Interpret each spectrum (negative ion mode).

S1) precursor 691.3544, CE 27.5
59.014 / 38; 68.996 / 25; 71.014 / 28; 83.050 / 47 [C5H7O-]; 85.029 / 27; 101.024 / 29; 163.113 / 36; 191.056 / 134 [C7H11O6-]; 201.113 / 232 [C10H17O4-]; 209.118 / 999 [C12H17O3-]; 210.121 / 72; 227.129 / 126 [C12H19O4-]; 235.082 / 24; 253.093 / 101 [C9H17O8-]
Annotation?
Best ion formula, uncertain: C33H55O15-. (p = 0.51).

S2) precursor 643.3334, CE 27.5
59.014 / 32; 83.050 / 38; 101.025 / 30; 163.113 / 34; 169.123 / 62 [C10H17O2-]; 191.056 / 36; 197.118 / 999 [C11H17O3-]; 198.121 / 51; 209.118 / 772 [C12H17O3-]; 210.121 / 43; 227.129 / 120 [C12H19O4-]; 235.082 / 32; 253.093 / 81 [C9H17O8-]; 433.207 / 44
Identity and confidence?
C32H51O13-; most likely C32H52O13 as [M-H]-. No structure assigned. (p = 0.72).

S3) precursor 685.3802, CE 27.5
149.060 / 21 [C9H9O2-]; 150.069 / 350 [C9H10O2-•]; 163.076 / 71 [C10H11O2-]; 164.084 / 63 [C10H12O2-•]; 179.108 / 192 [C11H15O2-]; 191.056 / 29 [C7H11O6-]; 343.215 / 34; 364.226 / 25; 462.298 / 26; 477.323 / 42 [C28H45O6-]; 505.315 / 30; 523.327 / 223 [C29H47O8-]; 524.330 / 26; 685.380 / 999 [precursor]
What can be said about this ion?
Best ion formula, uncertain: C35H57O13-. (p = 0.81).

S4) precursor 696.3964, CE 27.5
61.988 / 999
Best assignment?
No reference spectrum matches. Ranked ion formulas (unconfirmed): C36H58NO12- (94% of fragment height); C29H63NO15P- (100% of fragment height).

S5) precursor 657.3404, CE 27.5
61.988 / 46; 78.959 / 999 [O3P-]; 96.970 / 78 [H2O4P-]; 152.996 / 505 [C3H6O5P-]; 195.139 / 58 [C12H19O2-]; 209.118 / 353 [C12H17O3-]; 211.134 / 68 [C12H19O3-]; 223.134 / 41 [C13H19O3-]; 227.129 / 78 [C12H19O4-]; 293.212 / 249 [C18H29O3-]; 363.122 / 130 [C15H24O8P-]; 429.204 / 256 [C21H34O7P-]; 447.215 / 95 [C21H36O8P-]; 657.340 / 523 [precursor]
Which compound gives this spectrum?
A weak lead: PA 30:5;O3, C33H55O11P, [M-H]-. (p = 0.76).

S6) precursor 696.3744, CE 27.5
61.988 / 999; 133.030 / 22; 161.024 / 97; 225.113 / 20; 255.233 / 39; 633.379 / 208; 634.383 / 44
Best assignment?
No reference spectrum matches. Ranked ion formulas (unconfirmed): C32H59NO13P- (92% of fragment height); C39H54NO10- (82% of fragment height).

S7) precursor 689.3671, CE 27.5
71.014 / 135 [C3H3O2-]; 78.959 / 999 [O3P-]; 96.970 / 75 [H2O4P-]; 152.996 / 563 [C3H6O5P-]; 171.103 / 137 [C9H15O3-]; 209.118 / 940 [C12H17O3-]; 225.113 / 119 [C12H17O4-]; 227.129 / 93 [C12H19O4-]; 293.212 / 147 [C18H29O3-]; 363.121 / 169 [C15H24O8P-]; 395.148 / 130 [C16H28O9P-]; 429.204 / 93 [C21H34O7P-]; 657.340 / 379 [C33H54O11P-]; 689.366 / 234 [precursor]
What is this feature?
Best ion formula, uncertain: C34H58O12P-.

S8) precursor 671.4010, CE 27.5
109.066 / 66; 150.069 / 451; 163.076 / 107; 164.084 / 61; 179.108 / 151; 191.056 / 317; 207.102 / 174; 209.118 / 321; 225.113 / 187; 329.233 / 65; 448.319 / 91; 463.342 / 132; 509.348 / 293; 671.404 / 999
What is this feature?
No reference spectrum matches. No formula scored well. Mass differences fit C6H10O5 to 509.348. Small ions: 109.066 C7H9O-.

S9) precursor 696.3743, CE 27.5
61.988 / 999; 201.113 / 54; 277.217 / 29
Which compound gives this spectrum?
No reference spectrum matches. Ranked ion formulas (unconfirmed): C39H54NO10- (92% of fragment height).

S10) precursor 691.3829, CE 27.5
78.959 / 999 [O3P-]; 96.970 / 78 [H2O4P-]; 152.996 / 536 [C3H6O5P-]; 195.139 / 110 [C12H19O2-]; 209.118 / 277 [C12H17O3-]; 277.217 / 121 [C18H29O2-]; 295.228 / 342 [C18H31O3-]; 363.122 / 68 [C15H24O8P-]; 395.146 / 55; 431.220 / 224 [C21H36O7P-]; 449.232 / 76 [C21H38O8P-]; 659.356 / 426 [C33H56O11P-]; 660.361 / 92; 691.384 / 204 [precursor]
What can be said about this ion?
Best ion formula, uncertain: C34H60O12P-.

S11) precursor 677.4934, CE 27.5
81.035 / 72 [C5H5O-]; 83.050 / 183 [C5H7O-]; 125.072 / 12 [C6H9N2O-]; 169.014 / 12 [C7H5O5-]; 191.056 / 17 [C7H11O6-]; 207.150 / 19 [C12H19N2O-]; 224.177 / 32 [C12H22N3O-]; 225.161 / 125 [C12H21N2O2-]; 367.272 / 12 [C19H35N4O3-]; 433.316 / 14 [C19H41N6O5-]; 450.343 / 12; 451.329 / 63 [C24H43N4O4-]; 659.483 / 13; 677.496 / 999 [precursor]
Annotation?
Best ion formula, uncertain: C36H65N6O6-. (p = 0.81).

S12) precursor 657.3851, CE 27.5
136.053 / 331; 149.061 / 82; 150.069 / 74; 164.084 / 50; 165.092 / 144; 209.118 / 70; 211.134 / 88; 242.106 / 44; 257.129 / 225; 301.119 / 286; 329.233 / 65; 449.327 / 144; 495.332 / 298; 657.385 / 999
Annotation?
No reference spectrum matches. No formula scored well. Mass differences fit C6H10O5 to 495.332.

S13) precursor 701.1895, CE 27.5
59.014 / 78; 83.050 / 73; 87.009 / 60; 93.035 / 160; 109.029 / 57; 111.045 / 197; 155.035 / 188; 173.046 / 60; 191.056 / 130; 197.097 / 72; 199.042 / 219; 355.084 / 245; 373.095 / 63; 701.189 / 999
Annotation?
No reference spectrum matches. No formula scored well. Small ions: 111.045 C6H7O2-, 109.029 C6H5O2-, 93.035 C6H5O-, 87.009 C3H3O3-, 83.050 C5H7O-, 59.014 C2H3O2-. Possible markers: 93.035 (phenolate).

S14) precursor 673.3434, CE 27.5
59.014 / 23; 83.050 / 42 [C5H7O-]; 163.113 / 32; 165.128 / 27; 171.103 / 26; 209.118 / 999 [C12H17O3-]; 210.122 / 49; 227.129 / 108 [C12H19O4-]; 253.093 / 56 [C9H17O8-]
Annotation?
Likely the lipid MGDG 24:4;O4 (C33H54O14, [M-H]-). (p = 0.75).

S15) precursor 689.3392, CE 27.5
71.014 / 382 [C3H3O2-]; 78.959 / 309; 83.050 / 58 [C5H7O-]; 152.996 / 187; 163.113 / 87 [C11H15O-]; 171.103 / 259 [C9H15O3-]; 201.113 / 132 [C10H17O4-]; 207.102 / 166 [C12H15O3-]; 209.118 / 999 [C12H17O3-]; 210.122 / 54; 225.113 / 237 [C12H17O4-]; 227.129 / 103 [C12H19O4-]; 253.092 / 82; 657.342 / 122
What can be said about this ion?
Best ion formula, uncertain: C33H53O15-. (p = 0.59).

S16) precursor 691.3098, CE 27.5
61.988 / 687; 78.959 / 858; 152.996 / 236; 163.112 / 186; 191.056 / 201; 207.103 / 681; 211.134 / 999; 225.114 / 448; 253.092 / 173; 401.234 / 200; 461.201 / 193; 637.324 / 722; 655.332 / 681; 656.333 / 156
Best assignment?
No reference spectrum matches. No formula scored well.

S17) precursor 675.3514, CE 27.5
61.988 / 45; 78.959 / 999 [O3P-]; 96.970 / 104 [H2O4P-]; 152.996 / 658 [C3H6O5P-]; 195.139 / 67 [C12H19O2-]; 209.118 / 262 [C12H17O3-]; 223.134 / 137 [C13H19O3-]; 227.129 / 55 [C12H19O4-]; 293.212 / 381 [C18H29O3-]; 295.227 / 76 [C18H31O3-]; 363.122 / 67 [C15H24O8P-]; 429.204 / 92; 447.215 / 43 [C21H36O8P-]; 587.262 / 101
Identity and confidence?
A weak lead: PA 30:4;O4, C33H57O12P, [M-H]-. (p = 0.77).

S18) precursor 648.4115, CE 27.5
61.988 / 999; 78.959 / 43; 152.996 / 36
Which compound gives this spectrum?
Best ion formula, uncertain: C36H58NO9-. (p = 0.54).

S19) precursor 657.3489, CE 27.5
59.014 / 32; 71.014 / 24; 83.050 / 35; 101.024 / 23; 163.113 / 26; 183.139 / 69 [C11H19O2-]; 209.118 / 738 [C12H17O3-]; 210.122 / 43; 211.134 / 999 [C12H19O3-]; 212.137 / 60; 227.129 / 110 [C12H19O4-]; 235.082 / 28; 253.093 / 81 [C9H17O8-]; 447.223 / 39
Which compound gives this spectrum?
C33H53O13-; most likely C33H54O13 as [M-H]-. No structure assigned. (p = 0.73).

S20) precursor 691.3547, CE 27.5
59.014 / 179 [C2H3O2-]; 71.014 / 143 [C3H3O2-]; 89.024 / 128 [C3H5O3-]; 101.024 / 102 [C4H5O3-]; 113.024 / 47 [C5H5O3-]; 119.035 / 36; 125.025 / 38; 195.139 / 75 [C12H19O2-]; 223.134 / 51 [C13H19O3-]; 235.082 / 37; 293.212 / 999 [C18H29O3-]; 294.215 / 91; 397.135 / 206 [C15H25O12-]; 415.145 / 222 [C15H27O13-]
Which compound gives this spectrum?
Best ion formula, uncertain: C33H55O15-. (p = 0.80).

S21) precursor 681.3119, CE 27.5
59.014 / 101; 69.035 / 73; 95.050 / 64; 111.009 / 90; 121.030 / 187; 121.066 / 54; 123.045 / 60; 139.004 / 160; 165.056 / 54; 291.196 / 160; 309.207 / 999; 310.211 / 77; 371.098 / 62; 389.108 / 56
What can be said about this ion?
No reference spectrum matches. No formula scored well. Small ions: 123.045 C7H7O2-, 121.066 C8H9O-, 111.009 C5H3O3-, 95.050 C6H7O-, 69.035 C4H5O-, 59.014 C2H3O2-.

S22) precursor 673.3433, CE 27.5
59.014 / 22; 83.050 / 52 [C5H7O-]; 163.113 / 42 [C11H15O-]; 165.128 / 25; 171.103 / 23; 209.118 / 999 [C12H17O3-]; 210.122 / 66; 227.129 / 126 [C12H19O4-]; 253.093 / 51 [C9H17O8-]
Which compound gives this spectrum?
Likely the lipid MGDG 24:4;O4 (C33H54O14, [M-H]-). (p = 0.75).

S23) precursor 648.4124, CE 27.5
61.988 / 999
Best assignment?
Best ion formula, uncertain: C36H58NO9-. (p = 0.54).

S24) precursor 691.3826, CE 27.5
59.014 / 79 [C2H3O2-]; 78.959 / 516 [O3P-]; 97.029 / 66 [C5H5O2-]; 109.066 / 402 [C7H9O-]; 122.976 / 58; 152.996 / 356 [C3H6O5P-]; 163.113 / 223 [C11H15O-]; 171.007 / 64 [C3H8O6P-]; 207.103 / 608 [C12H15O3-]; 225.113 / 546 [C12H17O4-]; 255.233 / 548 [C16H31O2-]; 277.217 / 114; 483.271 / 63; 691.383 / 999 [precursor]
Annotation?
Best ion formula, uncertain: C34H60O12P-.

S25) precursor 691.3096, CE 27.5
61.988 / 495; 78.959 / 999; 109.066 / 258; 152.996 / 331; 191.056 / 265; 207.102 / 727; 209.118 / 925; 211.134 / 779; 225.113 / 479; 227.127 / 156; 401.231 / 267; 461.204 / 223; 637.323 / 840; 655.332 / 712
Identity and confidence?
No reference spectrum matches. No formula scored well. Mass differences fit HCl to 655.332. Small ions: 109.066 C7H9O-.

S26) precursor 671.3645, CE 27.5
61.988 / 73; 136.053 / 321 [C8H8O2-•]; 149.060 / 56 [C9H9O2-]; 165.092 / 268 [C10H13O2-]; 168.007 / 59 [C7H4O5-•]; 191.056 / 101 [C7H11O6-]; 271.025 / 71; 299.019 / 250; 300.025 / 59; 343.213 / 58 [C18H31O6-]; 461.073 / 216; 462.078 / 92; 509.311 / 255 [C28H45O8-]; 671.365 / 999 [precursor]
Identity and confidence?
Best ion formula, uncertain: C34H55O13-. (p = 0.56).

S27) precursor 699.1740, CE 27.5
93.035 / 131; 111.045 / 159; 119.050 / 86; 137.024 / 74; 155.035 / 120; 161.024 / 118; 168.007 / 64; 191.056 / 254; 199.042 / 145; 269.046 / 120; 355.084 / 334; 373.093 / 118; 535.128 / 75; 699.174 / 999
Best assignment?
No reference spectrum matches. No formula scored well. Small ions: 111.045 C6H7O2-, 93.035 C6H5O-. Possible markers: 93.035 (phenolate).

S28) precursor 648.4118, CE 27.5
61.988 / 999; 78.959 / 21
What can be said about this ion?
Best ion formula, uncertain: C36H58NO9-. (p = 0.54).

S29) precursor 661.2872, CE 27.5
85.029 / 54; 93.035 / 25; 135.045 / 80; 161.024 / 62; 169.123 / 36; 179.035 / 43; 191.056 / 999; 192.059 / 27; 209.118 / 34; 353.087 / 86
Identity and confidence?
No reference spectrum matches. Ranked ion formulas (unconfirmed): C34H45O13- (86% of fragment height). The first would be C34H46O13 as [M-H]-. Assuming C34H45O13-: fragments: 353.087 C16H17O9-, 191.056 C7H11O6-, 179.035 C9H7O4-, 161.024 C9H5O3-, 135.045 C8H7O2-, 85.029 C4H5O2-.

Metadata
Organism listed for the study: Nyssa sinensis
Acquired on: Q Exactive
Title: Reference metabolome of Nyssa sinensis, several tissues, redundant spectra removed
